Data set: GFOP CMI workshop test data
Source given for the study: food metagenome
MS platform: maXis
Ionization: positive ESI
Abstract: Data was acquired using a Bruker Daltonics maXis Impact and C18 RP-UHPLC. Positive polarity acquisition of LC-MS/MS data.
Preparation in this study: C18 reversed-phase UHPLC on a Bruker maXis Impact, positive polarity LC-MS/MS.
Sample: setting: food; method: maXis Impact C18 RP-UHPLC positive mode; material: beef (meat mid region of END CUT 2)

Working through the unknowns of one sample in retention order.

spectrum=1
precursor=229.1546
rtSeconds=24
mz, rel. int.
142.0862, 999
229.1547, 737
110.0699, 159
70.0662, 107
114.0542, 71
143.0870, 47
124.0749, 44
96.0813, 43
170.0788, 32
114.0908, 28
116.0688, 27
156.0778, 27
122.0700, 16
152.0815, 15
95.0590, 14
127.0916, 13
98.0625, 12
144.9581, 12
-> [M]+ of C11H21N2O3, probably Tmap, CC(C(=O)N1CCCC1C(=O)[O-])[N+](C)(C)C. This scan alone may not settle the call.
Chance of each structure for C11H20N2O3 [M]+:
- Tmap, CC(C(=O)N1CCCC1C(=O)[O-])[N+](C)(C)C, p=73%
- other, p=27%
Peaks:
- 96.0813 C6H10N+
- 114.0542 C5H8NO2+
- 124.0749 C7H10NO+
- 142.0862 C7H12NO2+ (loss of C4H9NO)
- 229.1547 precursor

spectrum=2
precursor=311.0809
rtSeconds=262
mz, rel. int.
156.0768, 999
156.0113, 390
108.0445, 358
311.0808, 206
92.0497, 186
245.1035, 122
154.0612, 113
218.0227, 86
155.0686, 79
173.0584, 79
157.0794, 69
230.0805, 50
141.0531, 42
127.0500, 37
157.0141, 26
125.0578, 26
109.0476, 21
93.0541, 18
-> [M+H]+ of C12H14N4O4S, probably Sulfadimethoxine, COc1cc(NS(=O)(=O)c2ccc(N)cc2)nc(OC)n1.
Chance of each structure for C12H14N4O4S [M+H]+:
- Sulfadimethoxine, COc1cc(NS(=O)(=O)c2ccc(N)cc2)nc(OC)n1, p=79%
- sulphamoprine, COc1cc(OC)nc(NS(=O)(=O)c2ccc(N)cc2)n1, p=9%
- Sulfadoxine, COc1ncnc(NS(=O)(=O)c2ccc(N)cc2)c1OC, p=5%
- other, p=7%
Peaks:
- 92.0497 C6H6N+ (piece *c1ccc(N)cc1)
- 108.0445 C6H6NO+
- 154.0612 C6H8N3O2+ (piece *Nc1cc(OC)nc(OC)n1)
- 156.0113 C6H6NO2S+ (piece *S(=O)(=O)c1ccc(N)cc1)
- 156.0768 C6H10N3O2+ (piece *Nc1cc(OC)nc(OC)n1)
- 218.0227 C6H8N3O4S+ (piece *S(=O)(=O)Nc1cc(OC)nc(OC)n1)
- 245.1035 C12H13N4O2+ (loss of H2O2S)
- 311.0808 precursor

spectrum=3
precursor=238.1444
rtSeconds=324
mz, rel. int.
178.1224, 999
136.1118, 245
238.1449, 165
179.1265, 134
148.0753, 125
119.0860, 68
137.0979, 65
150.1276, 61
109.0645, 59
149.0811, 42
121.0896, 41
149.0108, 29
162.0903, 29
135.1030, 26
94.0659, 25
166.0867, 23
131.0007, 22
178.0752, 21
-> C13H20NO3+; most likely C13H19NO3 as [M+H]+. No structure assigned.
Peaks:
- 109.0645 C7H9O+
- 119.0860 C9H11+
- 136.1118 C9H14N+
- 148.0753 C9H10NO+ (loss of C4H10O2)
- 150.1276 C10H16N+ (loss of C3H4O3)
- 178.1224 C11H16NO+ (loss of C2H4O2)
- 238.1449 precursor

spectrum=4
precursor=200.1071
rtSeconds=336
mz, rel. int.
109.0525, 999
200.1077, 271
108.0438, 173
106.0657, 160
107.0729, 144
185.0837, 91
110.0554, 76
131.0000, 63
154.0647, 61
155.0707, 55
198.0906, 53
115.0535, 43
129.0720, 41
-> [M+H]+ of C13H13NO; a weak lead is 3-(4-methylanilino)phenol, Cc1ccc(Nc2cccc(O)c2)cc1 or something close to it.
Peaks:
- 106.0657 C7H8N+ (loss of C6H6O)
- 107.0729 C7H9N+•
- 108.0438 C6H6NO+ (loss of C7H8)
- 109.0525 C6H7NO+•
- 115.0535 C9H7+ (loss of C4H7NO)
- 154.0647 C11H8N+ (loss of C2H6O)
- 200.1077 precursor

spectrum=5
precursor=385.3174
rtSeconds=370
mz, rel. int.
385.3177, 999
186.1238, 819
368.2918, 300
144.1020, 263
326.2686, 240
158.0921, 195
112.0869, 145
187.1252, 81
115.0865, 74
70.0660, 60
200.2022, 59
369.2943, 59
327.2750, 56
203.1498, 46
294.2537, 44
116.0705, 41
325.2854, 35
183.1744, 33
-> Likely Ethyl lauroyl arginate, CCCCCCCCCCCC(=O)NC(CCCN=C(N)N)C(=O)OCC or a close isomer (C20H40N4O3, [M+H]+).
Chance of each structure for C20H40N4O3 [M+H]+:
- Ethyl lauroyl arginate, CCCCCCCCCCCC(=O)NC(CCCN=C(N)N)C(=O)OCC, p=79%
- other, p=21%
Peaks:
- 70.0660 C4H8N+
- 112.0869 C5H10N3+
- 115.0865 C5H11N2O+
- 116.0705 C5H10NO2+
- 144.1020 C7H14NO2+
- 158.0921 C6H12N3O2+
- 183.1744 C12H23O+
- 186.1238 C8H16N3O2+
- 203.1498 C8H19N4O2+
- 294.2537 C17H32N3O+ (loss of C3H9NO2)
- 325.2854 C19H37N2O2+ (loss of CH4N2O)
- 326.2686 C19H36NO3+ (loss of CH5N3)
- 327.2750 C17H35N4O2+ (loss of C3H6O)
- 368.2918 C20H38N3O3+ (loss of NH3)
- 385.3177 precursor

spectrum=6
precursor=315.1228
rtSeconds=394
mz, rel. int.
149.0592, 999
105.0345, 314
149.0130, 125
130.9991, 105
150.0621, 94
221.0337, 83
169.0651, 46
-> [M+H]+ of C18H18O5, probably Diethylene glycol dibenzoate, O=C(OCCOCCOC(=O)c1ccccc1)c1ccccc1.
Chance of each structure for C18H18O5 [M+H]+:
- Diethylene glycol dibenzoate, O=C(OCCOCCOC(=O)c1ccccc1)c1ccccc1, p=83%
- other, p=17%
Peaks:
- 105.0345 C7H5O+ benzoyl
- 149.0592 C9H9O2+ (piece *CCOC(=O)c1ccccc1)
- 169.0651 C12H9O+

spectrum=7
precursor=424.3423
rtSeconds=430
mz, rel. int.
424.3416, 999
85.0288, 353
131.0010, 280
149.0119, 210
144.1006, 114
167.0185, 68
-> Ion formula probably C25H46NO4+.

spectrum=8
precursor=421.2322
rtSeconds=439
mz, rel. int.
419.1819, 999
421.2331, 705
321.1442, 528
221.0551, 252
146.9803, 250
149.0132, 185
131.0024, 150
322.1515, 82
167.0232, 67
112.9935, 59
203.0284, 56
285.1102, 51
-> C18H39O7P, seen as [M+Na]+; assigned to Tri(butoxyethyl)phosphate, CCCCOCCOP(=O)(OCCOCCCC)OCCOCCCC.

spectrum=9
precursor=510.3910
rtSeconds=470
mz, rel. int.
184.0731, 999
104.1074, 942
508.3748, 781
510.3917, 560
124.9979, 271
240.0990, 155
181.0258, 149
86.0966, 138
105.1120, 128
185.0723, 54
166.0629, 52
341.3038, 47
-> C26H57NO6P+; most likely C26H56NO6P as [M+H]+. No structure assigned.
Peaks:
- 86.0966 C5H12N+
- 104.1074 C5H14NO+
- 166.0629 C5H13NO3P+
- 181.0258 C5H10O5P+
- 184.0731 C5H15NO4P+
- 240.0990 C8H19NO5P+
- 341.3038 C21H41O3+
- 510.3917 precursor

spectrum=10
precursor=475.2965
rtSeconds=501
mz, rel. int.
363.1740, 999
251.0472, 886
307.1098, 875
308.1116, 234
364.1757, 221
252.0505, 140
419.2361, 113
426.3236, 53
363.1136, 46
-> C28H44O4P+; most likely C28H43O4P as [M+H]+. No structure assigned. Likely class: Organic phosphoric acids and derivatives.
Chance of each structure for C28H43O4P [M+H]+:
- bis(2,4-ditert-butylphenyl) hydrogen phosphate, CC(C)(C)c1ccc(OP(=O)(O)Oc2ccc(C(C)(C)C)cc2C(C)(C)C)c(C(C)(C)C)c1, p=30%
- bis(2,6-ditert-butylphenyl) hydrogen phosphate, CC(C)(C)c1cccc(C(C)(C)C)c1OP(=O)(O)Oc1c(C(C)(C)C)cccc1C(C)(C)C, p=7%
- CC(C)(C)CC(C)(C)c1ccc(OP(=O)(O)Oc2ccc(C(C)(C)CC(C)(C)C)cc2)cc1, p=4%
- bis(3,5-ditert-butylphenyl) hydrogen phosphate, CC(C)(C)c1cc(OP(=O)(O)Oc2cc(C(C)(C)C)cc(C(C)(C)C)c2)cc(C(C)(C)C)c1, p=3%
- other, p=56%
Peaks:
- 251.0472 C12H12O4P+
- 307.1098 C16H20O4P+
- 419.2361 C24H36O4P+ (loss of C4H8)

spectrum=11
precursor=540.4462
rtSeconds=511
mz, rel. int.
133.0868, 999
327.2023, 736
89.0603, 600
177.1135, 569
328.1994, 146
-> C28H62NO8+; most likely C28H58O8 as [M+NH4]+. No structure assigned. Likely class: Organooxygen compounds. This scan alone may not settle the call.
Chance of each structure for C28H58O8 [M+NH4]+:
- CCCCCCCCCCCCCCOCCOCCOCCOCCOCCOCCOCCO, p=36%
- other, p=64%
Peaks:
- 327.2023 C14H31O8+

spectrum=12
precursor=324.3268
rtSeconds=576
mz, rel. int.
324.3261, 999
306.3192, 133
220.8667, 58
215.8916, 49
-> Ion formula C21H42NO+; adduct and structure open. This scan alone may not settle the call.

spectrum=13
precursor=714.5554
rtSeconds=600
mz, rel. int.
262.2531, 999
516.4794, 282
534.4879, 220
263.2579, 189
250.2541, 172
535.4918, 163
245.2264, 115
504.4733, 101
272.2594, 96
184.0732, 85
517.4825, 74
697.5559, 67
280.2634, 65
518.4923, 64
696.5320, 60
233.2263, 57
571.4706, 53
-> Tentatively the lipid HexCer 34:2;O3 (C40H75NO9, [M+H]+).
Peaks:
- 233.2263 C17H29+
- 245.2264 C18H29+
- 250.2541 C17H32N+
- 262.2531 C18H32N+
- 272.2594 C16H34NO2+
- 280.2634 C18H34NO+
- 516.4794 C34H62NO2+
- 518.4923 C34H64NO2+
- 534.4879 C34H64NO3+
- 571.4706 C37H63O4+

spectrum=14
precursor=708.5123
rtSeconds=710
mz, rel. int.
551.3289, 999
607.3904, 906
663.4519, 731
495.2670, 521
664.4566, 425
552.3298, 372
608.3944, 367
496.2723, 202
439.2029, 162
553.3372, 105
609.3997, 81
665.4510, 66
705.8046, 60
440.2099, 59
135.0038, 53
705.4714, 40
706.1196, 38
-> Ranked ion formulas (unconfirmed): C44H71NO4P+ 0.10. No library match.

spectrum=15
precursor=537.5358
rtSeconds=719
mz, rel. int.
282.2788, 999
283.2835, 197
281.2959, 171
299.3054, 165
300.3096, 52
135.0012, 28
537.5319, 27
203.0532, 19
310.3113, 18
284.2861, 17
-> [M+H]+ of C34H68N2O2; a weak lead is N-[2-(hexadecanoylamino)ethyl]hexadecanamide, CCCCCCCCCCCCCCCC(=O)NCCNC(=O)CCCCCCCCCCCCCCC or something close to it.
Chance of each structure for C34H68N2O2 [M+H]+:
- N-[2-(hexadecanoylamino)ethyl]hexadecanamide, CCCCCCCCCCCCCCCC(=O)NCCNC(=O)CCCCCCCCCCCCCCC, p=68%
- other, p=32%
Peaks:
- 281.2959 C18H37N2+
- 282.2788 C18H36NO+
- 299.3054 C18H39N2O+
- 537.5319 precursor

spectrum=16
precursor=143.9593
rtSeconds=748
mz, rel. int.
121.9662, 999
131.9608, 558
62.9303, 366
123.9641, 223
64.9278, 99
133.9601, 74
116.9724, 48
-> Reads as inorganic or metal-containing ion.

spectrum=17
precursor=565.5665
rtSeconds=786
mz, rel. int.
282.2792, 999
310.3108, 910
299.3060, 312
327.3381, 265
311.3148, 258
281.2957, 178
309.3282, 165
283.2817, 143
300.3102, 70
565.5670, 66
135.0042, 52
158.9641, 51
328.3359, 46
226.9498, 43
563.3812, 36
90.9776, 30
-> Likely N-[2-(hexadecanoylamino)ethyl]octadecanamide, CCCCCCCCCCCCCCCCCC(=O)NCCNC(=O)CCCCCCCCCCCCCCC or a close isomer (C36H72N2O2, [M+H]+). Likely class: Fatty Acyls.
Chance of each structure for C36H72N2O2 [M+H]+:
- N-[2-(hexadecanoylamino)ethyl]octadecanamide, CCCCCCCCCCCCCCCCCC(=O)NCCNC(=O)CCCCCCCCCCCCCCC, p=73%
- other, p=27%
Peaks:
- 281.2957 C18H37N2+
- 282.2792 C18H36NO+
- 299.3060 C18H39N2O+
- 310.3108 C20H40NO+
- 327.3381 C20H43N2O+
- 565.5670 precursor

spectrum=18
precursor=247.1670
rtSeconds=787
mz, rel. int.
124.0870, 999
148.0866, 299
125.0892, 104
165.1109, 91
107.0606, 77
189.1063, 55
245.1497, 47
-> Ion formula probably C12H19N6+.
Peaks:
- 107.0606 C6H7N2+
- 124.0870 C6H10N3+
- 148.0866 C8H10N3+ (loss of C4H9N3)

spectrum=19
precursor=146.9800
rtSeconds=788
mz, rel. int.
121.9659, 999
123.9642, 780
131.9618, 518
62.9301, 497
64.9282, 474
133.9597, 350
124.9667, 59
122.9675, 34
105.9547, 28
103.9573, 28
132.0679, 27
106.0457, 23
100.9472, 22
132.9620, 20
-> Reads as inorganic or metal-containing ion.

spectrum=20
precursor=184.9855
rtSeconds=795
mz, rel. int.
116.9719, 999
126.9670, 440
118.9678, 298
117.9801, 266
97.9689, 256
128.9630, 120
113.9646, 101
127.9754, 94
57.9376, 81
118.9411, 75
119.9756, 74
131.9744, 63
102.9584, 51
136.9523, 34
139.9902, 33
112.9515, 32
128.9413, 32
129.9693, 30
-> Reads as inorganic or metal-containing ion.

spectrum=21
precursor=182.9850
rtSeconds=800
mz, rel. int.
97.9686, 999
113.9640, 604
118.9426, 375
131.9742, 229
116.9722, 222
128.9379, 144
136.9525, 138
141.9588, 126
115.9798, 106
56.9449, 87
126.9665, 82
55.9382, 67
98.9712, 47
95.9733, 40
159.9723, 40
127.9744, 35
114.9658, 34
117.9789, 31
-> Reads as inorganic or metal-containing ion.
